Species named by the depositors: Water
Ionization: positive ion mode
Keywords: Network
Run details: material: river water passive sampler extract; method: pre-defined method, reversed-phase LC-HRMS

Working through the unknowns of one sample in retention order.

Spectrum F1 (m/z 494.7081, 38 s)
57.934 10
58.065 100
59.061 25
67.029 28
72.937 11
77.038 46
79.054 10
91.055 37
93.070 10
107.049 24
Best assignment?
Low-mass fragments fit 107.049 C7H7O+, 93.070 C7H9+, 91.055 C7H7+, 77.038 C6H5+, 67.029 C3H3N2+, 59.061 C2H7N2+, 58.065 C3H8N+. No confident formula. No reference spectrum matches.

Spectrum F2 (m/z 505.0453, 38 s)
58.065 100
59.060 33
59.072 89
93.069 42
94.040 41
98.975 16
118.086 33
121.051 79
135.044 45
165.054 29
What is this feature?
Low-mass fragments fit 118.086 C5H12NO2+, 94.040 C4H4N3+, 93.069 C7H9+, 59.060 C2H7N2+, 58.065 C3H8N+. No confident formula. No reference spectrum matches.

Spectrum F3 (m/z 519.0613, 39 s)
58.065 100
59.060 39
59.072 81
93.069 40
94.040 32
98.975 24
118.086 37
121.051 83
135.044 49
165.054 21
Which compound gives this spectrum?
Low-mass fragments fit 118.086 C5H12NO2+, 94.040 C4H4N3+, 59.060 C2H7N2+, 58.065 C3H8N+. No confident formula. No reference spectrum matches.

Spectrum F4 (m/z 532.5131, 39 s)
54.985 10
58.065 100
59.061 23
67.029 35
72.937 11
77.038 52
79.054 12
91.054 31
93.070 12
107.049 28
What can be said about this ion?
Low-mass fragments fit 107.049 C7H7O+, 93.070 C7H9+, 91.054 C7H7+, 79.054 C6H7+, 77.038 C6H5+, 67.029 C3H3N2+, 59.061 C2H7N2+, 58.065 C3H8N+. No confident formula. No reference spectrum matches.

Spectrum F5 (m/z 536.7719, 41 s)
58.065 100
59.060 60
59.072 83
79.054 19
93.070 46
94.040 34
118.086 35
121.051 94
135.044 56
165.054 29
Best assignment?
Low-mass fragments fit 118.086 C5H12NO2+, 94.040 C4H4N3+, 93.070 C7H9+, 79.054 C6H7+, 59.060 C2H7N2+, 58.065 C3H8N+. No confident formula. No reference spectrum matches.

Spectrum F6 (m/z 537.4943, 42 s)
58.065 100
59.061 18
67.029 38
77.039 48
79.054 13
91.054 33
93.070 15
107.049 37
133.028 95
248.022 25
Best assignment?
Low-mass fragments fit 107.049 C7H7O+, 93.070 C7H9+, 91.054 C7H7+, 79.054 C6H7+, 77.039 C6H5+, 59.061 C2H7N2+, 58.065 C3H8N+. No confident formula. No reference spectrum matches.

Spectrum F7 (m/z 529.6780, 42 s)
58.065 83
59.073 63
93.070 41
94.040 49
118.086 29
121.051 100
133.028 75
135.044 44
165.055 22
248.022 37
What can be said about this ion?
Low-mass fragments fit 118.086 C5H12NO2+, 94.040 C4H4N3+, 93.070 C7H9+, 58.065 C3H8N+. No confident formula. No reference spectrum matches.

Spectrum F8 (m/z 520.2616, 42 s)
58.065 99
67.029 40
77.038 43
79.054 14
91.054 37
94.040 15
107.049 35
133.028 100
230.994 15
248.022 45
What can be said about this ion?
Low-mass fragments fit 107.049 C7H7O+, 94.040 C4H4N3+, 91.054 C7H7+, 79.054 C6H7+, 58.065 C3H8N+. No confident formula. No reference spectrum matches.

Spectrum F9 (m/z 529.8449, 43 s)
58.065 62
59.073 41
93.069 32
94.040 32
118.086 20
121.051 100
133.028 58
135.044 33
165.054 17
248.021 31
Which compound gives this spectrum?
Low-mass fragments fit 118.086 C5H12NO2+, 94.040 C4H4N3+, 58.065 C3H8N+. No confident formula. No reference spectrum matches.

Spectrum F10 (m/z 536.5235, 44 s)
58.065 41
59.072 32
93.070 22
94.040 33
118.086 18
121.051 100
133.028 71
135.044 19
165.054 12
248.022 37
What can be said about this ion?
Low-mass fragments fit 94.040 C4H4N3+, 93.070 C7H9+, 58.065 C3H8N+. No confident formula. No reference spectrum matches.

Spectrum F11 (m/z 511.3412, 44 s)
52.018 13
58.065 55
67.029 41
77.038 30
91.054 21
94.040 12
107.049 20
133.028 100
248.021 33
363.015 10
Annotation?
Low-mass fragments fit 107.049 C7H7O+, 94.040 C4H4N3+, 91.054 C7H7+, 67.029 C3H3N2+, 58.065 C3H8N+. No confident formula. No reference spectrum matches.

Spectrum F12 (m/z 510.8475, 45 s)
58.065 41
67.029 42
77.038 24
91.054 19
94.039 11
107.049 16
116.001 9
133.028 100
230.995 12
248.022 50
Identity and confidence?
Low-mass fragments fit 107.049 C7H7O+, 91.054 C7H7+, 77.038 C6H5+, 58.065 C3H8N+. No confident formula. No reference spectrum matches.

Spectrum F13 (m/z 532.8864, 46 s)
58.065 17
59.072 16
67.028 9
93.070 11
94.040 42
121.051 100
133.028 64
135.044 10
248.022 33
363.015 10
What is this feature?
Low-mass fragments fit 94.040 C4H4N3+, 93.070 C7H9+, 58.065 C3H8N+. No confident formula. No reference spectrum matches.

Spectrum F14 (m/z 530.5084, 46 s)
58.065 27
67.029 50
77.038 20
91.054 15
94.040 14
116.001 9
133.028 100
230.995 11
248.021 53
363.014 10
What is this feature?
Low-mass fragments fit 94.040 C4H4N3+, 91.054 C7H7+, 77.038 C6H5+, 58.065 C3H8N+. No confident formula. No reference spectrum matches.

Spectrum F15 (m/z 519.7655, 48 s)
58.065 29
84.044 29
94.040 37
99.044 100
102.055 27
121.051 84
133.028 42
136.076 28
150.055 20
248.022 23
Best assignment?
Low-mass fragments fit 136.076 C8H10NO+, 102.055 C4H8NO2+, 99.044 C5H7O2+, 94.040 C4H4N3+, 84.044 C4H6NO+, 58.065 C3H8N+. No confident formula. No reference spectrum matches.

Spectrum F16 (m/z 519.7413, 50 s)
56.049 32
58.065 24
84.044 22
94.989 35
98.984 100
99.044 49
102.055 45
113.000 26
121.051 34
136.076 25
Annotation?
Low-mass fragments fit 136.076 C8H10NO+, 102.055 C4H8NO2+, 99.044 C5H7O2+, 84.044 C4H6NO+, 58.065 C3H8N+. No confident formula. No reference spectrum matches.

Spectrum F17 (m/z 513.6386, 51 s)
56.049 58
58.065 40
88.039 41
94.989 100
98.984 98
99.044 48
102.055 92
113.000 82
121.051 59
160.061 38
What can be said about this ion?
Low-mass fragments fit 160.061 C6H10NO4+, 102.055 C4H8NO2+, 99.044 C5H7O2+, 88.039 C3H6NO2+, 58.065 C3H8N+. No confident formula. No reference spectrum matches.

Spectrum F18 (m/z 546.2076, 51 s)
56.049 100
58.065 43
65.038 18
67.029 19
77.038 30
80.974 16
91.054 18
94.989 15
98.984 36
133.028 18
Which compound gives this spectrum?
Low-mass fragments fit 91.054 C7H7+, 77.038 C6H5+, 67.029 C3H3N2+, 65.038 C5H5+, 58.065 C3H8N+, 56.049 C3H6N+. No confident formula. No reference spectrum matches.

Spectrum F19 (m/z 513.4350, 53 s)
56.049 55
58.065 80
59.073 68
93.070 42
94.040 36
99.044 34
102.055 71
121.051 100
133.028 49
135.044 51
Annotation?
Low-mass fragments fit 102.055 C4H8NO2+, 99.044 C5H7O2+, 94.040 C4H4N3+, 93.070 C7H9+, 58.065 C3H8N+. No confident formula. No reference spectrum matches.

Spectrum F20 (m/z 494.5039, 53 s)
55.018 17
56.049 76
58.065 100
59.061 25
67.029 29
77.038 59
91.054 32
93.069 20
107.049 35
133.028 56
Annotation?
Low-mass fragments fit 107.049 C7H7O+, 93.069 C7H9+, 91.054 C7H7+, 77.038 C6H5+, 67.029 C3H3N2+, 59.061 C2H7N2+, 58.065 C3H8N+, 55.018 C3H3O+. Tentative formulas, best first: C31H64N3O+, score 0.22. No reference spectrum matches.

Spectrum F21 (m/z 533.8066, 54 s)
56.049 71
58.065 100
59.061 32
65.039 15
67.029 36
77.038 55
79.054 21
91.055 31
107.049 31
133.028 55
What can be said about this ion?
Low-mass fragments fit 107.049 C7H7O+, 91.055 C7H7+, 79.054 C6H7+, 77.038 C6H5+, 65.039 C5H5+, 59.061 C2H7N2+, 58.065 C3H8N+, 56.049 C3H6N+. No confident formula. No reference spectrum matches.

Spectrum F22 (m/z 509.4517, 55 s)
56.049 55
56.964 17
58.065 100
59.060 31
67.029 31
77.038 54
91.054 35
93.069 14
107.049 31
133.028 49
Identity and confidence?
Low-mass fragments fit 107.049 C7H7O+, 91.054 C7H7+, 77.038 C6H5+, 59.060 C2H7N2+, 58.065 C3H8N+, 56.049 C3H6N+. No confident formula. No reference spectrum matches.

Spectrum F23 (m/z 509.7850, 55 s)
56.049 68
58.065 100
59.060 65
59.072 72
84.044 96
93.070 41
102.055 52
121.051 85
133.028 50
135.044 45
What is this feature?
Low-mass fragments fit 102.055 C4H8NO2+, 93.070 C7H9+, 84.044 C4H6NO+, 59.060 C2H7N2+, 58.065 C3H8N+, 56.049 C3H6N+. No confident formula. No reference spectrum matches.

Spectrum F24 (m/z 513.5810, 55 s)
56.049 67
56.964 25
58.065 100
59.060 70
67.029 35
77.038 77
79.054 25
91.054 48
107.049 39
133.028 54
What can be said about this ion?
Low-mass fragments fit 107.049 C7H7O+, 91.054 C7H7+, 79.054 C6H7+, 77.038 C6H5+, 59.060 C2H7N2+, 58.065 C3H8N+. No confident formula. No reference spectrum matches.

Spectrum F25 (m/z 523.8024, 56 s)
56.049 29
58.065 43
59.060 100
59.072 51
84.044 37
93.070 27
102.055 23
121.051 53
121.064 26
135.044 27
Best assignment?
Low-mass fragments fit 102.055 C4H8NO2+, 93.070 C7H9+, 84.044 C4H6NO+, 59.060 C2H7N2+, 58.065 C3H8N+, 56.049 C3H6N+. No confident formula. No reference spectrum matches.

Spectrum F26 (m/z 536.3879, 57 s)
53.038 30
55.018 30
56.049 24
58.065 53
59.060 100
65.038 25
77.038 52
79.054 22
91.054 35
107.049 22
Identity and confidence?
Low-mass fragments fit 107.049 C7H7O+, 91.054 C7H7+, 79.054 C6H7+, 77.038 C6H5+, 65.038 C5H5+, 59.060 C2H7N2+, 58.065 C3H8N+, 56.049 C3H6N+, 55.018 C3H3O+. Tentative formulas, best first: C30H54N3O3S+, score 0.11. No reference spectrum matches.

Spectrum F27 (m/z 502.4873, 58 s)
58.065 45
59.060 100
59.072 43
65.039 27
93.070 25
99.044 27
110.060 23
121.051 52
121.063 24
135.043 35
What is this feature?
Low-mass fragments fit 110.060 C6H8NO+, 99.044 C5H7O2+, 93.070 C7H9+, 65.039 C5H5+, 59.060 C2H7N2+, 58.065 C3H8N+. No confident formula. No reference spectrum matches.

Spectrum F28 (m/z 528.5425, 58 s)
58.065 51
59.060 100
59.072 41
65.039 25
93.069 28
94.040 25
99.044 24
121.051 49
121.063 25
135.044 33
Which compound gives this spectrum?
Low-mass fragments fit 99.044 C5H7O2+, 94.040 C4H4N3+, 65.039 C5H5+, 59.060 C2H7N2+, 58.065 C3H8N+. No confident formula. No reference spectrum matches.

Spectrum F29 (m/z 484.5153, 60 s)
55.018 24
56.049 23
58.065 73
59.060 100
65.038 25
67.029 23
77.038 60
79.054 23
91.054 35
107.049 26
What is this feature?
Low-mass fragments fit 107.049 C7H7O+, 91.054 C7H7+, 79.054 C6H7+, 77.038 C6H5+, 65.038 C5H5+, 59.060 C2H7N2+, 58.065 C3H8N+, 55.018 C3H3O+. No confident formula. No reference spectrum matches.

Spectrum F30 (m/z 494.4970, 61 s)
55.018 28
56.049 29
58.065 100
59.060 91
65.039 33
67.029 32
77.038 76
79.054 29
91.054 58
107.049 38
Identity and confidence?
Low-mass fragments fit 107.049 C7H7O+, 91.054 C7H7+, 79.054 C6H7+, 77.038 C6H5+, 67.029 C3H3N2+, 65.039 C5H5+, 59.060 C2H7N2+, 58.065 C3H8N+, 55.018 C3H3O+. No confident formula. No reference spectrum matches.
